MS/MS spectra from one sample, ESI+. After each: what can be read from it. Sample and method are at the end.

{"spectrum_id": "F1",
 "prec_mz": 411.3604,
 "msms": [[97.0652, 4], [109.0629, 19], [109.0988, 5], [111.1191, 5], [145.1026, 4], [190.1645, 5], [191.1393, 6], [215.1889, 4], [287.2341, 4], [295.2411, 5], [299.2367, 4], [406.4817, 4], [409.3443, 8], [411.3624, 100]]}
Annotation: Ion formula probably C29H47O+. Observed at 13.1 min.

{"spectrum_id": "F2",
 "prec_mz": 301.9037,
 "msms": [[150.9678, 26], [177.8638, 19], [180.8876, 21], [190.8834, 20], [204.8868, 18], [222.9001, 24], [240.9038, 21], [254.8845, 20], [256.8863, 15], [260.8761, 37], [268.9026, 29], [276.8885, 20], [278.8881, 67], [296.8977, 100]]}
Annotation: Likely inorganic or metal-containing ion. Confidence 0.65. Observed at 15.0 min.

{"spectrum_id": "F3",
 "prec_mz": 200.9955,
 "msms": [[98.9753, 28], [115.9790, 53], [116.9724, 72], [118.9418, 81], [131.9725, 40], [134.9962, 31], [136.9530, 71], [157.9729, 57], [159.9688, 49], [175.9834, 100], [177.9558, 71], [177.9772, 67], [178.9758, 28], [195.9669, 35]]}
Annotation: Likely inorganic or metal-containing ion. Confidence 0.65. Observed at 15.0 min.

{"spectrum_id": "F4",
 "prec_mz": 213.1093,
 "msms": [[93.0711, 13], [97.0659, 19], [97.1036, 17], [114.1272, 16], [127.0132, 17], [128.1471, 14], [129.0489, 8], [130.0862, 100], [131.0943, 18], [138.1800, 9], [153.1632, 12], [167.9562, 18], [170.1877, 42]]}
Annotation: No annotation. Observed at 14.5 min.

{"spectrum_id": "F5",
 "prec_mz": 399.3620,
 "msms": [[95.0852, 1, "C7H11+"], [97.0634, 11, "C6H9O+"], [109.0639, 7, "C7H9O+"], [123.1156, 1, "C9H15+"], [133.1025, 1], [135.1169, 1, "C10H15+"], [159.1152, 2, "C12H15+"], [161.1339, 1], [163.1116, 1, "C11H15O+"], [177.1267, 1, "C12H17O+"], [201.1631, 1, "C15H21+ loss of C13H26O"], [379.3167, 1], [381.3461, 1], [399.3613, 100, "precursor"]]}
Annotation: Likely formula C28H46O ([M+H]+, ion C28H47O+). Likely class: Steroids and steroid derivatives. This scan alone may not settle the call. Confidence 0.92. Observed at 13.4 min.
Candidates for C28H46O [M+H]+, with the chance of each: campest-4-en-3-one, CC(C)C(C)CCC(C)C1CCC2C3CCC4=CC(=O)CCC4(C)C3CCC12C: 0.43; CCC(C)CCCC(C)C1CCC2C3CCC4=CC(=O)CCC4(C)C3CCC12C: 0.09; CCC(CCCC1CCC2C3CCC4=CC(=O)CCC4(C)C3CCC12C)C(C)C: 0.04; CC(C)CCCC(C)C1CCC2C3C(C)CC4=CC(=O)CCC4(C)C3CCC12C: 0.04; CC(C)CCCC(C)C1CCC2C3CC(C)C4=CC(=O)CCC4(C)C3CCC12C: 0.04; something else: 0.36

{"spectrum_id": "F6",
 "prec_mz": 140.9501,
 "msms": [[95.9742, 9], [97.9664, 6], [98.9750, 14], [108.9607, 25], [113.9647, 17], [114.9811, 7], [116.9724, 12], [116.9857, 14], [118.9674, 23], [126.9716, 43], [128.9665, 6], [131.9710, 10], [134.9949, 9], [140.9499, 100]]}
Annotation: Likely inorganic or metal-containing ion. Confidence 0.80. Observed at 14.8 min.

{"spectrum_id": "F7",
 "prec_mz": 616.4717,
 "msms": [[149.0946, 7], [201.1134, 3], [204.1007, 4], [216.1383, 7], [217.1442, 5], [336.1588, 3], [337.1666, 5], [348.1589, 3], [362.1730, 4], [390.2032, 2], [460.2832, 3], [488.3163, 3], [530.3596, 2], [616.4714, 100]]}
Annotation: Candidate ion formulas, none certain: C41H62NO3+, score 0.34. Observed at 13.5 min.

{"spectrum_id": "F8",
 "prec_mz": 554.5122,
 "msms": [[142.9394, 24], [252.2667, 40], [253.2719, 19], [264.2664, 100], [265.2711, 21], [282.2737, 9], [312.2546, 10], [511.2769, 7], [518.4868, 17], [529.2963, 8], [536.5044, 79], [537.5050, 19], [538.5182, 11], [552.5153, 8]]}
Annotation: The ion is C34H68NO4+. This scan alone may not settle the call. Observed at 13.4 min.

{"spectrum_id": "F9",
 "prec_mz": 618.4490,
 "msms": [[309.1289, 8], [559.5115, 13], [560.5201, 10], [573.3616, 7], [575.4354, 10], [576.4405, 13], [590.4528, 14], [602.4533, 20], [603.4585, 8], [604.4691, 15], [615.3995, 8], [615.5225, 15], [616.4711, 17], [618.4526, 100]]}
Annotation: Losses from the precursor: CO to 590.4528. Observed at 14.4 min.

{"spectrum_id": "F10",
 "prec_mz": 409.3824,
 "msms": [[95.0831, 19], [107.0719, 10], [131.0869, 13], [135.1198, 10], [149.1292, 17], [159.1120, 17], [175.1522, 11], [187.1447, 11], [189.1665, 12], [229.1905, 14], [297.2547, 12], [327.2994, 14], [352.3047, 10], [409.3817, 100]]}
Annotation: Ion formula probably C30H49+. This scan alone may not settle the call. Observed at 12.9 min.

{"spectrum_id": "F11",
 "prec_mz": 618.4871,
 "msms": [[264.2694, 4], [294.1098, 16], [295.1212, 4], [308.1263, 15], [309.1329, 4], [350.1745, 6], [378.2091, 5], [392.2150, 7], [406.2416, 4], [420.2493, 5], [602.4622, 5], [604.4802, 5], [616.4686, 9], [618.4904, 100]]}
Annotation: Candidate ion formulas, none certain: C41H64NO3+, score 0.39. Observed at 14.3 min.

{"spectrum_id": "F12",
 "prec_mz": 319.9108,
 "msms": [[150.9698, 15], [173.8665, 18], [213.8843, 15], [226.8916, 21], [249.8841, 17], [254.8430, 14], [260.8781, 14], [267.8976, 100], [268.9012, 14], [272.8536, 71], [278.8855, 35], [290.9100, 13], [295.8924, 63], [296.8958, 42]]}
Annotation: Likely inorganic or metal-containing ion. Confidence 0.65. Observed at 15.0 min.

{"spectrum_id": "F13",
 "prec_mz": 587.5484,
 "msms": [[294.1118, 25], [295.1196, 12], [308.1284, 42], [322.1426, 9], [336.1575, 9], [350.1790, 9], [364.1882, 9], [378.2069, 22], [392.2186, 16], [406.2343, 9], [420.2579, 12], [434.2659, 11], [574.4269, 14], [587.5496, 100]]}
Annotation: Ion formula probably C36H72N2NaO2+. This ion alone may not settle the call. Observed at 13.5 min.

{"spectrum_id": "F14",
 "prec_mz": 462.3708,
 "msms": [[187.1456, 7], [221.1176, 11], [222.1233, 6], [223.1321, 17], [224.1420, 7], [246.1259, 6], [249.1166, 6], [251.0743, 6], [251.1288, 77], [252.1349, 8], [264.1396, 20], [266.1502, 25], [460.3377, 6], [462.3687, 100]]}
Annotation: Candidate ion formulas, none certain: C25H53NO4P+, score 0.20. Observed at 13.3 min.

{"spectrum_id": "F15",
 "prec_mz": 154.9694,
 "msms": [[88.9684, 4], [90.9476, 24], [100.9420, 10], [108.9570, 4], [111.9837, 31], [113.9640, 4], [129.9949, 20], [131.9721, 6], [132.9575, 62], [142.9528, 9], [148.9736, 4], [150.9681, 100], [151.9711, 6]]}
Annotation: Likely inorganic or metal-containing ion. Confidence 0.65. Observed at 15.0 min.

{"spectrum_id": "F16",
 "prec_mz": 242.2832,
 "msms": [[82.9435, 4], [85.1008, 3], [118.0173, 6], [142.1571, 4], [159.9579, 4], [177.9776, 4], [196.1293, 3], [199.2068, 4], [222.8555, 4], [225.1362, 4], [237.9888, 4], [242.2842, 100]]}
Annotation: Ion formula probably C16H36N+. Observed at 14.2 min.

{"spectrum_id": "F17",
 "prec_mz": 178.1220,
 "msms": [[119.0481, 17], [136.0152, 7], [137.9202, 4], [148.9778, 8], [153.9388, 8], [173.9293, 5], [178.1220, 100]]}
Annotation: Ion formula probably C11H16NO+. Observed at 14.1 min.

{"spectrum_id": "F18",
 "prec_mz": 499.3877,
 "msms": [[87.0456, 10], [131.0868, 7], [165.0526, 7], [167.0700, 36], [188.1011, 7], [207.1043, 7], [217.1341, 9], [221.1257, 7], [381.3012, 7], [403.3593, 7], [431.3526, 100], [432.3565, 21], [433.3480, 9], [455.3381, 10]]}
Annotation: Low-mass fragments fit 167.0700 C9H11O3+. Observed at 13.0 min.

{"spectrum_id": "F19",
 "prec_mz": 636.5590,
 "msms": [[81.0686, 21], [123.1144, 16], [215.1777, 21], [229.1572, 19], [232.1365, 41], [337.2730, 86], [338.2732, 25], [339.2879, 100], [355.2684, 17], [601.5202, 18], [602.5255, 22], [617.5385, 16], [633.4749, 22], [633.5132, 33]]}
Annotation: Losses from the precursor: H2O + NH3 to 601.5202. Observed at 13.3 min.

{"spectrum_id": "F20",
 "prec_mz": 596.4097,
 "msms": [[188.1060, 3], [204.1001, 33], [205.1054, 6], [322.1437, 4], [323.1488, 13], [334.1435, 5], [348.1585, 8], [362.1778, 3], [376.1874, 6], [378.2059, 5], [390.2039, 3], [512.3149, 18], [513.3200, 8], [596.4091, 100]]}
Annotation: Candidate ion formulas, none certain: C40H54NO3+, score 0.15. Observed at 13.3 min.

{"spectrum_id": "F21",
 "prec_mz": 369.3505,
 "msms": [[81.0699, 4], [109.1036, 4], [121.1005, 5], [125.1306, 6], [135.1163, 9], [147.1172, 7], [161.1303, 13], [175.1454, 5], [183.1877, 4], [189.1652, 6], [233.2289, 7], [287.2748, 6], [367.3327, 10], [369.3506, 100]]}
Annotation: The ion is C27H45+. Observed at 13.3 min.

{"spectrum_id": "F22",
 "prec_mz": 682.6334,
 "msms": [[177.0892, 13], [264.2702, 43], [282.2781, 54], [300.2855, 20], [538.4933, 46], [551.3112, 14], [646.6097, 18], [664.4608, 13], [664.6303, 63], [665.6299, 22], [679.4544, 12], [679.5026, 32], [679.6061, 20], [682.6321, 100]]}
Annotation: Ion formula probably C42H84NO5+. Observed at 13.8 min.

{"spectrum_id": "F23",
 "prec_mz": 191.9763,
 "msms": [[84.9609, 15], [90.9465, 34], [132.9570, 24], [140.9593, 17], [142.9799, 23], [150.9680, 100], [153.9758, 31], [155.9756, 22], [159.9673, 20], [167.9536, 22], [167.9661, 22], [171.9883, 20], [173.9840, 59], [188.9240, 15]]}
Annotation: Likely inorganic or metal-containing ion. Confidence 0.65. Observed at 15.0 min.

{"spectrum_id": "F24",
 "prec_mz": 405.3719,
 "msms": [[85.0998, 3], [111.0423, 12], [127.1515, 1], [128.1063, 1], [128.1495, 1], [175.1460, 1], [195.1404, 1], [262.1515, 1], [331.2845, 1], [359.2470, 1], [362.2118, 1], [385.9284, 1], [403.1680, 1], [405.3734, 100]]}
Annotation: Ion formula probably C27H49O2+. This scan alone may not settle the call. Observed at 12.8 min.

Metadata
MS platform: maXis
Run details: run type: pooled QC
Title: CalTech murine model autism study
